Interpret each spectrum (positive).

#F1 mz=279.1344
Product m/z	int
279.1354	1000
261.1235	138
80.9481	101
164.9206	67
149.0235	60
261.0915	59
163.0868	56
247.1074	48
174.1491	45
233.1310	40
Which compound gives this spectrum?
Best ion formula, uncertain: C14H19N2O4+. This scan alone may not settle the call. Estimated probability 0.87. RT = 44 s.
Fragment ions: 149.0235: C8H5O3+; 163.0868: C9H11N2O+; 247.1074: C13H15N2O3+ (CH4O lost); 261.1235: C14H17N2O3+ (H2O lost); 279.1354: precursor

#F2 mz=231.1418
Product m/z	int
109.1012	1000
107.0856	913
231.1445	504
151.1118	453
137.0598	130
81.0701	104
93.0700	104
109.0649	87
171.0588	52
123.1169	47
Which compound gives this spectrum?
By mass alone: 109.1012 C8H13+, 81.0701 C6H9+. Ranked ion formulas (unconfirmed): C12H23O2S+ (score 0.37, explains 85%). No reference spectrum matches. RT = 40 s

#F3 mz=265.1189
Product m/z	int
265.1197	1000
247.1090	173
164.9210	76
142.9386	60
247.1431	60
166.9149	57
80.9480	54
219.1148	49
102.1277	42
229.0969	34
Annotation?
Ion formula C13H17N2O4+; adduct and structure open. This scan alone may not settle the call. RT = 45 s

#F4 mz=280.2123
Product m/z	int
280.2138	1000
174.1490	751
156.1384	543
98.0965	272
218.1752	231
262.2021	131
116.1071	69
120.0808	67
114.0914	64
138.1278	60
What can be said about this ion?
Neutral losses: H2O to 262.2021. Ranked ion formulas (unconfirmed): C13H30NO5+ (score 0.88, explains 78%). If C13H30NO5+: fragments: 262.2021 C13H28NO4+, 218.1752 C11H24NO3+, 174.1490 C9H20NO2+, 138.1278 C9H16N+, 120.0808 C8H10N+, 116.1071 C6H14NO+, 114.0914 C6H12NO+, 98.0965 C6H12N+. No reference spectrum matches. RT = 39 s

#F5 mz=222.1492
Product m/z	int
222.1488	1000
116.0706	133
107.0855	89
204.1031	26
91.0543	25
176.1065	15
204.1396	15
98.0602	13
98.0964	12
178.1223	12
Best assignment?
Best ion formula, uncertain: C13H20NO2+. Estimated probability 0.88. RT = 41 s.
Fragment ions: 91.0543: C7H7+; 98.0602: C5H8NO+; 98.0964: C6H12N+; 107.0855: C8H11+; 116.0706: C5H10NO2+; 176.1065: C11H14NO+ (C2H6O lost); 178.1223: C11H16NO+ (C2H4O lost); 222.1488: precursor

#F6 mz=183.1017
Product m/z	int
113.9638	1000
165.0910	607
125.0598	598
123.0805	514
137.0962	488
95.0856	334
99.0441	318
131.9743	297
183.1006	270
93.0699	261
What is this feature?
Likely formula C10H14O3 ([M+H]+, ion C10H15O3+). Estimated probability 0.83. RT = 51 s.
Fragment ions: 93.0699: C7H9+ (C3H6O3 lost); 95.0856: C7H11+ (C3H4O3 lost); 99.0441: C5H7O2+ (C5H8O lost); 125.0598: C7H9O2+ (C3H6O lost); 137.0962: C9H13O+ (CH2O2 lost); 165.0910: C10H13O2+ (H2O lost); 183.1006: precursor

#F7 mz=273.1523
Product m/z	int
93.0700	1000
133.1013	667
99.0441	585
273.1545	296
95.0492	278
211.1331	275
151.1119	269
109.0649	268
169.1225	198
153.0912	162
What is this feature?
Best ion formula, uncertain: C14H25O3S+. Estimated probability 0.76. RT = 42 s.
Fragment ions: 93.0700: C7H9+; 95.0492: C6H7O+; 99.0441: C5H7O2+; 109.0649: C7H9O+; 151.1119: C10H15O+; 153.0912: C9H13O2+; 169.1225: C10H17O2+; 211.1331: C12H19O3+ (C2H6S lost); 273.1545: precursor

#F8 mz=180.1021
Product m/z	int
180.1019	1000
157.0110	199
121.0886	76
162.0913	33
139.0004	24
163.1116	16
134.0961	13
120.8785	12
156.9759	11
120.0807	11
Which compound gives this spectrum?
Likely formula C10H13NO2 ([M+H]+, ion C10H14NO2+). RT = 46 s

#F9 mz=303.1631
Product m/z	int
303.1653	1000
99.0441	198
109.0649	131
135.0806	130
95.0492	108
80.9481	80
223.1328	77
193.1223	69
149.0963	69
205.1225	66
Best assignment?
By mass alone: 109.0649 C7H9O+, 99.0441 C5H7O2+, 95.0492 C6H7O+. Formula: undetermined. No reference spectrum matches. RT = 41 s

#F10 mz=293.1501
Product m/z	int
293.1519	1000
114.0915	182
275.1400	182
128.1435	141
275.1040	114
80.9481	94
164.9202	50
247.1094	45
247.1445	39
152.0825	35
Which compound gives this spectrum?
Neutral losses: H2O to 275.1400, CH2O2 to 247.1445, C2H6O to 247.1094. Ranked ion formulas (unconfirmed): C15H21N2O4+ (score 0.91, explains 51%). If right, neutral C15H20N2O4, [M+H]+. If C15H21N2O4+: fragment formulas: 275.1400 C15H19N2O3+, 247.1445 C14H19N2O2+, 114.0915 C6H12NO+. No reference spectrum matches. RT = 44 s

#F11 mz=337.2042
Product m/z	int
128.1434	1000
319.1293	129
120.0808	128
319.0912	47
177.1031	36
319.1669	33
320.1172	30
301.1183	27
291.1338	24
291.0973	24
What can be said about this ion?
By mass alone: 128.1434 C8H18N+, 120.0808 C8H10N+. Formula: undetermined. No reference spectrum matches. RT = 42 s

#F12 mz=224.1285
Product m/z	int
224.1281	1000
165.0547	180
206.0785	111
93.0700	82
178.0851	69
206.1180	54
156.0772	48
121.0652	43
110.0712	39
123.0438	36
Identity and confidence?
Best ion formula, uncertain: C12H18NO3+. Estimated probability 0.85. RT = 54 s.
Candidates for C12H17NO3 [M+H]+, with the chance of each: Bucetin, CCOc1ccc(NC(=O)CC(C)O)cc1: 0.10; 3-(4-hydroxyphenyl)-2-(propylamino)propanoic acid, CCCNC(Cc1ccc(O)cc1)C(=O)O: 0.05; none of these: 0.85
Fragment ions: 93.0700: C7H9+; 121.0652: C8H9O+; 123.0438: C7H7O2+; 165.0547: C9H9O3+ (C3H9N lost); 206.1180: C12H16NO2+ (H2O lost); 224.1281: precursor

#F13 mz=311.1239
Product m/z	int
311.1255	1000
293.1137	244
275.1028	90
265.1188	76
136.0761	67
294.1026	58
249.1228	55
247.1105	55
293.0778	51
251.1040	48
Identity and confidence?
Likely formula C14H18N2O6 ([M+H]+, ion C14H19N2O6+). Estimated probability 0.83. RT = 57 s.
Fragment ions: 136.0761: C8H10NO+; 249.1228: C13H17N2O3+ (CH2O3 lost); 265.1188: C13H17N2O4+ (CH2O2 lost); 275.1028: C14H15N2O4+ (2 H2O lost); 293.1137: C14H17N2O5+ (H2O lost); 311.1255: precursor

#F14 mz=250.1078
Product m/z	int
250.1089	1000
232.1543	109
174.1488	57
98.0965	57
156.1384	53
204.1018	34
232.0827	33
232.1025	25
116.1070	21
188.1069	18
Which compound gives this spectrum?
Ion formula C13H16NO4+; adduct and structure open. This scan alone may not settle the call. RT = 54 s

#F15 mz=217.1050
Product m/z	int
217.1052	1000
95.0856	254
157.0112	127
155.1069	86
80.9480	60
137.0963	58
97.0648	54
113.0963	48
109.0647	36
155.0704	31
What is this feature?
By mass alone: 109.0647 C7H9O+. Formula: undetermined. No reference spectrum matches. RT = 46 s

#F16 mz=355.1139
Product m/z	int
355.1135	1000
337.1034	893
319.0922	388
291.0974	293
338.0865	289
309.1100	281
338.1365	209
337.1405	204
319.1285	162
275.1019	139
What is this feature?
Likely formula C15H18N2O8 ([M+H]+, ion C15H19N2O8+). Estimated probability 0.85. RT = 58 s.
Fragment ions: 275.1019: C14H15N2O4+ (CH4O4 lost); 291.0974: C14H15N2O5+ (CH2O2 + H2O lost); 319.0922: C15H15N2O6+ (2 H2O lost); 337.1034: C15H17N2O7+ (H2O lost); 338.0865: C15H16NO8+ (NH3 lost); 355.1135: precursor

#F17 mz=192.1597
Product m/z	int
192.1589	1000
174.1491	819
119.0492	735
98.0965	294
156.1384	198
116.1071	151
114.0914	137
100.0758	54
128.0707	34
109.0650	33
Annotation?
Likely Triisopropanolamine, CC(O)CN(CC(C)O)CC(C)O (C9H21NO3, [M+H]+). Likely class: Organonitrogen compounds. Estimated probability 0.71. RT = 54 s.
Candidates for C9H21NO3 [M+H]+, with the chance of each: Triisopropanolamine, CC(O)CN(CC(C)O)CC(C)O: 0.71; none of these: 0.29
Fragment ions: 98.0965: C6H12N+ (C3H10O3 lost); 100.0758: C5H10NO+ (C4H12O2 lost); 114.0914: C6H12NO+ (C3H10O2 lost); 116.1071: C6H14NO+ (C3H8O2 lost); 156.1384: C9H18NO+ (2 H2O lost); 174.1491: C9H20NO2+ (H2O lost); 192.1589: precursor

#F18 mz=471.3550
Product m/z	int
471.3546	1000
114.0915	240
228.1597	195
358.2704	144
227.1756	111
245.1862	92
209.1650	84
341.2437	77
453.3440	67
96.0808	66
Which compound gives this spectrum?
[M+H]+ of C24H46N4O5; a weak lead is NCCCCCC(=O)NCCCCCC(=O)NCCCCCC(=O)NCCCCCC(=O)O or something close to it. Likely class: Fatty Acyls. Estimated probability 0.53. RT = 44 s.
Candidates for C24H46N4O5 [M+H]+, with the chance of each: NCCCCCC(=O)NCCCCCC(=O)NCCCCCC(=O)NCCCCCC(=O)O: 0.45; none of these: 0.55
Fragment ions: 96.0808: C6H10N+; 114.0915: C6H12NO+; 209.1650: C12H21N2O+; 227.1756: C12H23N2O2+; 228.1597: C12H22NO3+; 245.1862: C12H25N2O3+; 341.2437: C18H33N2O4+; 358.2704: C18H36N3O4+; 453.3440: C24H45N4O4+ (H2O lost); 471.3546: precursor

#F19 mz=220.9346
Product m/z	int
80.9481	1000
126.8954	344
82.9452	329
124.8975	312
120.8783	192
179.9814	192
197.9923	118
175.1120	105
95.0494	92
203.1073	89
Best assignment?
Reads as inorganic or metal-containing ion. Estimated probability 0.80. RT = 38 s

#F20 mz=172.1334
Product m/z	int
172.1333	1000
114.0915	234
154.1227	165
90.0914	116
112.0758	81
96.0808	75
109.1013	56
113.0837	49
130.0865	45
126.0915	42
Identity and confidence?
Ion formula C9H18NO2+; adduct and structure open. This scan alone may not settle the call. Estimated probability 0.98. RT = 54 s.
Fragment ions: 90.0914: C4H12NO+ (C5H6O lost); 96.0808: C6H10N+ (C3H8O2 lost); 109.1013: C8H13+ (CH5NO2 lost); 112.0758: C6H10NO+ (C3H8O lost); 114.0915: C6H12NO+ (C3H6O lost); 126.0915: C7H12NO+ (C2H6O lost); 130.0865: C6H12NO2+ (C3H6 lost); 154.1227: C9H16NO+ (H2O lost); 172.1333: precursor

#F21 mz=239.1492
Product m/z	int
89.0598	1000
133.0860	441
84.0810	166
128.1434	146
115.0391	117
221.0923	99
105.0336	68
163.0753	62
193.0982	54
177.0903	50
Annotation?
By mass alone: 128.1434 C8H18N+, 89.0598 C4H9O2+, 84.0810 C5H10N+. Commonly read as 89.0598 (polyethylene glycol unit), 84.0810 (lysine or pipecolate immonium), though other structures fit. Formula: undetermined. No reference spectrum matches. RT = 43 s

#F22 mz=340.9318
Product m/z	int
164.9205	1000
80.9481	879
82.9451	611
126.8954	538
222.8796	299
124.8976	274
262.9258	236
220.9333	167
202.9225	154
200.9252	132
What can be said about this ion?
Reads as inorganic or metal-containing ion. Estimated probability 0.80. RT = 38 s

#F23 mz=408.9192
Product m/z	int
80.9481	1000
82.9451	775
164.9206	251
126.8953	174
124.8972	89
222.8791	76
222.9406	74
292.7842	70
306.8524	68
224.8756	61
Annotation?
Reads as inorganic or metal-containing ion. Estimated probability 0.80. RT = 38 s

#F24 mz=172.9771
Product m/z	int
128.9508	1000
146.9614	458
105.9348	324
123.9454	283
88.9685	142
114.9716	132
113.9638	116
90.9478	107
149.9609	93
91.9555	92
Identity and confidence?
Reads as inorganic or metal-containing ion. Estimated probability 0.80. RT = 51 s

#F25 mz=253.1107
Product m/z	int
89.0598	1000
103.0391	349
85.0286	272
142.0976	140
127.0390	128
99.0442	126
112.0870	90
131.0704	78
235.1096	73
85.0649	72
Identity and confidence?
By mass alone: 142.0976 C6H12N3O+, 131.0704 C6H11O3+, 112.0870 C5H10N3+, 103.0391 C4H7O3+, 89.0598 C4H9O2+, 85.0649 C5H9O+. Commonly read as 89.0598 (polyethylene glycol unit), though other structures fit. Ranked ion formulas (unconfirmed): C10H21O5S+ (score 0.13, explains 79%). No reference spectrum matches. RT = 55 s

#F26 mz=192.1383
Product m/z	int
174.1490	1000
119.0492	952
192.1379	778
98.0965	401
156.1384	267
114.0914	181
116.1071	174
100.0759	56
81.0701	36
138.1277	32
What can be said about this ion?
Ion formula C12H18NO+; adduct and structure open. Estimated probability 0.99. RT = 53 s.
Fragment ions: 98.0965: C6H12N+ (C6H6O lost); 100.0759: C5H10NO+ (C7H8 lost); 114.0914: C6H12NO+ (C6H6 lost); 116.1071: C6H14NO+ (C6H4 lost); 119.0492: C8H7O+ (C4H11N lost); 192.1379: precursor

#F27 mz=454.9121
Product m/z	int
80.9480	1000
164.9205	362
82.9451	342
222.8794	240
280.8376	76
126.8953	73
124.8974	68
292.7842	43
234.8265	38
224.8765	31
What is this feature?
Reads as inorganic or metal-containing ion. Estimated probability 0.80. RT = 38 s

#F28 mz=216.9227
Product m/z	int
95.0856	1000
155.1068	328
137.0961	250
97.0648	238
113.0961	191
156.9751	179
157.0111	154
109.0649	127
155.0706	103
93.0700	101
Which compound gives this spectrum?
Reads as inorganic or metal-containing ion. This scan alone may not settle the call. Estimated probability 0.78. RT = 39 s

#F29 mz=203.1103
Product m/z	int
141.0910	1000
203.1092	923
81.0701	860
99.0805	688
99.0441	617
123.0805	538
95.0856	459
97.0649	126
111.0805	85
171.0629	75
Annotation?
Best ion formula, uncertain: C10H19O2S+. Estimated probability 0.59. RT = 40 s.
Fragment ions: 81.0701: C6H9+; 95.0856: C7H11+; 97.0649: C6H9O+; 99.0441: C5H7O2+; 99.0805: C6H11O+; 111.0805: C7H11O+ (C3H8OS lost); 141.0910: C8H13O2+ (C2H6S lost); 203.1092: precursor

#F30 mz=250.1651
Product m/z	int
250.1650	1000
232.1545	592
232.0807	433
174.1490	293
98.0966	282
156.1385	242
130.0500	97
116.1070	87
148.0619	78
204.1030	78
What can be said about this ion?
Likely formula C11H23NO5 ([M+H]+, ion C11H24NO5+). Estimated probability 0.85. RT = 56 s.
Fragment ions: 98.0966: C6H12N+; 116.1070: C6H14NO+; 130.0500: C5H8NO3+; 156.1385: C9H18NO+ (C2H6O4 lost); 174.1490: C9H20NO2+ (C2H4O3 lost); 232.1545: C11H22NO4+ (H2O lost); 250.1650: precursor

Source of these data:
Source given for the study: environmental samples
Acquired on: Q Exactive
Study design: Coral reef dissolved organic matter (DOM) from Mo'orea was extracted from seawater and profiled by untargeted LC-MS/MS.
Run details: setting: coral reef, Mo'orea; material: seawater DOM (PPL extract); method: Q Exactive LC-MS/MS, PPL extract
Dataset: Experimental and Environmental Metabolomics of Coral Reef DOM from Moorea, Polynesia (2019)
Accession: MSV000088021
